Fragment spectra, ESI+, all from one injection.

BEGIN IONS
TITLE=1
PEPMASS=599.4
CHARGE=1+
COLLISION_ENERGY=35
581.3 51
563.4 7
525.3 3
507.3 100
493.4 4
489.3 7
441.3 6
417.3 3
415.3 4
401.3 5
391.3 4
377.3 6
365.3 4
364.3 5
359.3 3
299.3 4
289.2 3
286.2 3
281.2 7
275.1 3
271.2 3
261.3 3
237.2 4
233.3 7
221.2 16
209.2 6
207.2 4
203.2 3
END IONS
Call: Best ion formula, uncertain: C40H55O4+. The call may need more than this one scan. tR 35.7 min.

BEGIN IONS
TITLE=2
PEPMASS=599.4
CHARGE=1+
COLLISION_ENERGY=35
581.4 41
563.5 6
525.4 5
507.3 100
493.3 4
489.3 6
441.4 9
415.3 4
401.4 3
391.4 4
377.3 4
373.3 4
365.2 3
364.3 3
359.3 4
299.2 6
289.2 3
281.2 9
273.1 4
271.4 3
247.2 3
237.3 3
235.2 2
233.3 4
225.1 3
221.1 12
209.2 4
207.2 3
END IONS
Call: Best ion formula, uncertain: C40H55O4+. The call may need more than this one scan. tR 35.7 min.

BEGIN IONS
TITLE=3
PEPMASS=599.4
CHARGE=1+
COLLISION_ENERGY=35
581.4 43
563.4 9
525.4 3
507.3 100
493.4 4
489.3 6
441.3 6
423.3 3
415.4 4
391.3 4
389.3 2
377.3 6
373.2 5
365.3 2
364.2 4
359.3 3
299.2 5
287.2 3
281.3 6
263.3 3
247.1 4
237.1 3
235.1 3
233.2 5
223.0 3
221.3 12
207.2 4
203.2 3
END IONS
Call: Best ion formula, uncertain: C40H55O4+. The call may need more than this one scan. tR 35.8 min.

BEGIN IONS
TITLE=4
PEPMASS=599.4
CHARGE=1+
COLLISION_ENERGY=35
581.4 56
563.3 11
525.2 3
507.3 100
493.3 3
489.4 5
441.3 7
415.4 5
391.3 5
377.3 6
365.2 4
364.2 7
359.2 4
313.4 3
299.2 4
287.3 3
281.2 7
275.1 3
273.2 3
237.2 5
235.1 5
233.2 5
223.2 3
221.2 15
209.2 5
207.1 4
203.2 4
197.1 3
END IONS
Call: Best ion formula, uncertain: C40H55O4+. The call may need more than this one scan. tR 35.8 min.

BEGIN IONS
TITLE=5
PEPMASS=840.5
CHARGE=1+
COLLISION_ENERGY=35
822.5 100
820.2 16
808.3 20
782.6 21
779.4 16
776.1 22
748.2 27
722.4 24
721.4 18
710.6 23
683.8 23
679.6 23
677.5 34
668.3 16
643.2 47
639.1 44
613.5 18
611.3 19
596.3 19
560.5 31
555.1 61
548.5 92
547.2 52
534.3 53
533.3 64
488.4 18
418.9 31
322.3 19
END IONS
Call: Best ion formula, uncertain: C44H74NO14+. The call may need more than this one scan. tR 39.1 min.

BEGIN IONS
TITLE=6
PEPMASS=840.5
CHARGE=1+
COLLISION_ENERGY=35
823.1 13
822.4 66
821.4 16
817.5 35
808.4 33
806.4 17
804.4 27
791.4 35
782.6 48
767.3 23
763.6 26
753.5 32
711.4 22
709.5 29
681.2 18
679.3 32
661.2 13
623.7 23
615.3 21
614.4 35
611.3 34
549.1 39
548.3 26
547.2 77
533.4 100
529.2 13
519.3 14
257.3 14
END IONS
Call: Best ion formula, uncertain: C44H74NO14+. The call may need more than this one scan. tR 39.1 min.

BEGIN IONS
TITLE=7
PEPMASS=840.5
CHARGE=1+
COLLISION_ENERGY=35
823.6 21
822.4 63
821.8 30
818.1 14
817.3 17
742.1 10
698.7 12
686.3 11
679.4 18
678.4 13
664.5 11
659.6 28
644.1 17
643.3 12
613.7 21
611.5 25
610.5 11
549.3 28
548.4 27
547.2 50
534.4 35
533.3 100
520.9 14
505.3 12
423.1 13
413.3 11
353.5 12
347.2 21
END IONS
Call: Best ion formula, uncertain: C44H74NO14+. The call may need more than this one scan. tR 39.2 min.

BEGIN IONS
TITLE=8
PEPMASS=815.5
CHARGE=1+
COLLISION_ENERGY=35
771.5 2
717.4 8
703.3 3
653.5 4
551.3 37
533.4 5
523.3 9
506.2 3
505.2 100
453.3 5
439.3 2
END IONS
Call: Best ion formula, uncertain: C43H68NaO13+. The call may need more than this one scan. tR 39.4 min.

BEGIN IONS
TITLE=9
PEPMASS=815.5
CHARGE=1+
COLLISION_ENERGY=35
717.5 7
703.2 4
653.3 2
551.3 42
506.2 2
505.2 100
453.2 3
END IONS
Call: Best ion formula, uncertain: C43H68NaO13+. The call may need more than this one scan. tR 39.5 min.

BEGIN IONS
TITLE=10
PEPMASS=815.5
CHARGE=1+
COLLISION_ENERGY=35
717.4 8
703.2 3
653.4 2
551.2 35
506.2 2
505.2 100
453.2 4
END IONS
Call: Best ion formula, uncertain: C43H68NaO13+. The call may need more than this one scan. tR 39.6 min.

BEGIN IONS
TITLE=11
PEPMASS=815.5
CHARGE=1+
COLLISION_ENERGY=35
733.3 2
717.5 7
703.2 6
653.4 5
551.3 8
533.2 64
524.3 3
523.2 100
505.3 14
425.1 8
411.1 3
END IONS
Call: Best ion formula, uncertain: C43H68NaO13+. The call may need more than this one scan. tR 40.4 min.

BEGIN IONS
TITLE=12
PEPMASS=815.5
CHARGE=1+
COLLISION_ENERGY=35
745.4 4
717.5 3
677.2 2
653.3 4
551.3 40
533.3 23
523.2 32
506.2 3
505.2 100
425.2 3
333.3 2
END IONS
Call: Best ion formula, uncertain: C43H68NaO13+. The call may need more than this one scan. tR 40.5 min.

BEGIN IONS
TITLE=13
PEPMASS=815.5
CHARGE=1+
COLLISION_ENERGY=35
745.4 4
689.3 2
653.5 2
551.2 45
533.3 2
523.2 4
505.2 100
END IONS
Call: Best ion formula, uncertain: C43H68NaO13+. The call may need more than this one scan. tR 40.6 min.

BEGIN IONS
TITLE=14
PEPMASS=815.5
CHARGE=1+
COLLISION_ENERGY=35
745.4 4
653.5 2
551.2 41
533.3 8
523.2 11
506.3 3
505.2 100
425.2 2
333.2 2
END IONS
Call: Best ion formula, uncertain: C43H68NaO13+. The call may need more than this one scan. tR 40.7 min.

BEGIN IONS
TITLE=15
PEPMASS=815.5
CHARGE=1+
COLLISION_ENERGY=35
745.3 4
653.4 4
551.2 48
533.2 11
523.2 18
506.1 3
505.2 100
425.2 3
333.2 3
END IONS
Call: Best ion formula, uncertain: C43H68NaO13+. The call may need more than this one scan. tR 40.8 min.

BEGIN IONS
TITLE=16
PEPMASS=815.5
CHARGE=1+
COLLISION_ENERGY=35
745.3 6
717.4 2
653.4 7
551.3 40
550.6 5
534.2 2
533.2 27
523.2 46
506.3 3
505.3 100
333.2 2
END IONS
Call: Best ion formula, uncertain: C43H68NaO13+. The call may need more than this one scan. tR 40.8 min.

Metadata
Organism listed for the study: Arabidopsis thaliana
Instrument: LTQ-FT (Thermo Fisher Scientific)
Run details: tissue: leaf; genotype: wild-type; organism: Arabidopsis thaliana; isolate: KDRI2022_SE20_AT0001
Project: Arabidopsis thaliana leaf metabolite analysis for a software test
Accession: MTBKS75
